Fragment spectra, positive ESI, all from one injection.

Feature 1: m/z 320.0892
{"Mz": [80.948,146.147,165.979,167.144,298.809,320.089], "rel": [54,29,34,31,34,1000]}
Best ion formula, uncertain: C17H15NNaO4+. This ion alone may not settle the call. Retention 3.4 min.

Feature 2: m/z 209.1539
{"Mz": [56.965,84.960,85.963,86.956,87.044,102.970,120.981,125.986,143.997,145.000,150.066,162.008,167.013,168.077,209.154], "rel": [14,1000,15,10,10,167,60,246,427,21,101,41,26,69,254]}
Best ion formula, uncertain: C13H21O2+. The call may need more than this one scan. Much of the strong signal is not assigned to this ion. Retention 3.4 min.

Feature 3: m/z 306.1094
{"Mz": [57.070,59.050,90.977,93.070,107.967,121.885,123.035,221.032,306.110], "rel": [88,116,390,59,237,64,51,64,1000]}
By mass alone: 93.070 C7H9+, 59.050 C3H7O+, 57.070 C4H9+. No confident formula. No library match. Retention 3.5 min.

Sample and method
Organism: Homo sapiens
Acquired on: Q Exactive
Method: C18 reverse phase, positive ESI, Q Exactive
Extract: ethanol-water (9:1)
Keywords: SEED, untargeted metabolomics, fecal
